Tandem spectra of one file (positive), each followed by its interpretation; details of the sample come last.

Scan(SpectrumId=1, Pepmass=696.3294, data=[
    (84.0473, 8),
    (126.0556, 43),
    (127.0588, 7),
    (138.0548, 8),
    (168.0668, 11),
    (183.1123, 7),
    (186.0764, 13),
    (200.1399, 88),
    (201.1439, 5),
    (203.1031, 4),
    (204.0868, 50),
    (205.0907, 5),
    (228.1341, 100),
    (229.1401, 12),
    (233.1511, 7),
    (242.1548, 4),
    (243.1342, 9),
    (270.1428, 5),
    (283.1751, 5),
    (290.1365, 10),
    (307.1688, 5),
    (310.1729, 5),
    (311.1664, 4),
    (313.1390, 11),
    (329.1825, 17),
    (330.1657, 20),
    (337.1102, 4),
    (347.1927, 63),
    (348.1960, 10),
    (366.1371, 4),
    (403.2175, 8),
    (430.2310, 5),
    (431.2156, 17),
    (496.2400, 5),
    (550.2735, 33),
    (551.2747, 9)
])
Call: Ion C28H50N5O15+, likely [M+H]+ of C28H49N5O15; structure open. Estimated probability 0.79. It comes off at 40 s.
Possible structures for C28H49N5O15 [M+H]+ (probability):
- CC(=O)NC1C(NC(=O)CC(N)C(=O)NC(CC(C)C)C(=O)NC(C(=O)O)C(C)OC2OC(C)C(O)C(O)C2O)OC(CO)C(O)C1O (in silico), p=12%
- other, p=88%
Annotated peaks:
- 403.2175 C16H35O11+
- 347.1927 C14H27N4O6+
- 311.1664 C20H23O3+
- 310.1729 C10H24N5O6+
- 290.1365 C11H20N3O6+
- 270.1428 C7H20N5O6+
- 242.1548 C16H20NO+
- 233.1511 C10H21N2O4+
- 228.1341 C10H18N3O3+
- 203.1031 C8H15N2O4+
- 200.1399 C9H18N3O2+
- 186.0764 C8H12NO4+
- 168.0668 C8H10NO3+
- 138.0548 C7H8NO2+
- 126.0556 C6H8NO2+

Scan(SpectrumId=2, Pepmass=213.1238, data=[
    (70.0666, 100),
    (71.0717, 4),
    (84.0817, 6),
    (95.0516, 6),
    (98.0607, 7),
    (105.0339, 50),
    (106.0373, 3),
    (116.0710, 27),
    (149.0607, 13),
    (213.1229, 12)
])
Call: [M+H]+ of C10H16N2O3; probably Pro-Pro, O=C(O)C1CCCN1C(=O)C1CCCN1 or a near isomer. Estimated probability 0.70. It comes off at 21 s.
Possible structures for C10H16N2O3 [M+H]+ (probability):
- Pro-Pro, O=C(O)C1CCCN1C(=O)C1CCCN1, p=70%
- other, p=30%
Annotated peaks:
- 213.1229 C10H17N2O3+ precursor
- 149.0607 C9H9O2+ (loss of CH8N2O)
- 116.0710 C5H10NO2+ (loss of C5H7NO)
- 105.0339 C7H5O+
- 98.0607 C5H8NO+
- 84.0817 C5H10N+
- 70.0666 C4H8N+

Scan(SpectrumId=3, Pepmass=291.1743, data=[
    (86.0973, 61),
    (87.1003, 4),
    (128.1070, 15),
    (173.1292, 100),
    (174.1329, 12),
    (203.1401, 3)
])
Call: Candidate ion formulas, none certain: C13H27N2O3S+ 0.71. If right, neutral C13H26N2O3S, [M+H]+. Under C13H27N2O3S+: fragment formulas: 173.1292 C8H17N2O2+, 128.1070 C7H14NO+, 86.0973 C5H12N+. It comes off at 39 s.

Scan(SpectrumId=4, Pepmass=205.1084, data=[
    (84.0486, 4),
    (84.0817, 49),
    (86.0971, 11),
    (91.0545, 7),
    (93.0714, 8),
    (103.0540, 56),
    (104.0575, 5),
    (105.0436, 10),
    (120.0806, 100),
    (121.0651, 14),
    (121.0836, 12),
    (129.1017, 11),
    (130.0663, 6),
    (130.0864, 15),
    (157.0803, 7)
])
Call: Low-mass fragments fit 130.0663 C9H8N+, 86.0971 C5H12N+, 84.0817 C5H10N+. Possible markers: 84.0817 (lysine or pipecolate immonium). Candidate ion formulas, none certain: C10H13N4O+ 0.28. It comes off at 27 s.

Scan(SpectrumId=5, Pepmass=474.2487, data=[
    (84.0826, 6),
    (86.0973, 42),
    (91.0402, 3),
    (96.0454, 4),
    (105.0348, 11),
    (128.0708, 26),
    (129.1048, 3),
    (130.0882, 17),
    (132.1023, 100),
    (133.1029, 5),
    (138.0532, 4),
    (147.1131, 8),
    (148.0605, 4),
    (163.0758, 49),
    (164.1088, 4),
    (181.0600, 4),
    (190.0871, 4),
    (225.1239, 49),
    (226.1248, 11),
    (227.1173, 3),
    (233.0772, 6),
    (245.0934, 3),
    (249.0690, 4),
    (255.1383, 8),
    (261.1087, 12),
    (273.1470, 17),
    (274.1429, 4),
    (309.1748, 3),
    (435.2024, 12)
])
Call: Low-mass fragments fit 147.1131 C6H15N2O2+, 130.0882 C6H12NO2+, 86.0973 C5H12N+, 84.0826 C5H10N+. Possible markers: 86.0973 (leucine or isoleucine immonium). It comes off at 26 s.

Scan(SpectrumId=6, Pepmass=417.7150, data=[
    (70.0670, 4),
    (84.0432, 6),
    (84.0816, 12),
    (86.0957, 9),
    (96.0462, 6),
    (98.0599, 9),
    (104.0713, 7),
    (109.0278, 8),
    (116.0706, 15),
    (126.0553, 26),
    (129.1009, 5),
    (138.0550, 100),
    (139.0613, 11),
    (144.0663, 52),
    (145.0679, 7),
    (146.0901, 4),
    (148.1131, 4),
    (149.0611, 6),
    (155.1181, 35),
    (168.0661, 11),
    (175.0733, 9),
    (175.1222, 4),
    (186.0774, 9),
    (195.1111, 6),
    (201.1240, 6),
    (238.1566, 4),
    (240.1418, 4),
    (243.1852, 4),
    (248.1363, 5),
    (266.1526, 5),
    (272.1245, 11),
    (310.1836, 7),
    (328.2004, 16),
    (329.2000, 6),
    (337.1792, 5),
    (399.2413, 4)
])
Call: Low-mass fragments fit 144.0663 C6H10NO3+, 116.0706 C5H10NO2+, 104.0713 C4H10NO2+, 96.0462 C5H6NO+, 86.0957 C5H12N+, 84.0816 C5H10N+. It comes off at 38 s.

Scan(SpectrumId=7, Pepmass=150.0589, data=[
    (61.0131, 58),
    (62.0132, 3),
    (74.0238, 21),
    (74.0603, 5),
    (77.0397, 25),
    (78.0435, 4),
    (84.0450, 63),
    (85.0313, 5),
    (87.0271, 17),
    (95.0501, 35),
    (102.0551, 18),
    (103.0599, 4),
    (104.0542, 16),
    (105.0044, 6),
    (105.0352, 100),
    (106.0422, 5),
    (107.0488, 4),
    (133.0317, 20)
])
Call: Ion formula C5H12NO2S+; adduct and structure open. Much of the strong signal is not assigned to this ion. It comes off at 20 s.

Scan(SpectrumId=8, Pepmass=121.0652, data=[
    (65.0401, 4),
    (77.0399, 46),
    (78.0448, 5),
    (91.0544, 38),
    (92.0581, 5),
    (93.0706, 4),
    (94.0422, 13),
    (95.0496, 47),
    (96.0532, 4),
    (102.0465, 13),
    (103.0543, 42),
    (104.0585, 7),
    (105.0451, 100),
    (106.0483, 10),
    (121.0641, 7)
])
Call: Ion formula C8H9O+; adduct and structure open. Estimated probability 1.00. It comes off at 22 s.
Annotated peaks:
- 121.0641 C8H9O+ precursor
- 103.0543 C8H7+ (loss of H2O)
- 95.0496 C6H7O+ (loss of C2H2)
- 91.0544 C7H7+ (loss of CH2O)
- 77.0399 C6H5+ (loss of C2H4O)
- 65.0401 C5H5+ (loss of C3H4O)

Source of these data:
Source: Homo sapiens
Mass spectrometer: maXis
Preparation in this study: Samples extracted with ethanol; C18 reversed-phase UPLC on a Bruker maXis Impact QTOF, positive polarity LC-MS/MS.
Clinical group: healthy late preterm infant
Method: C18 RP-UPLC maXis Impact positive mode
Material: feces
Tags: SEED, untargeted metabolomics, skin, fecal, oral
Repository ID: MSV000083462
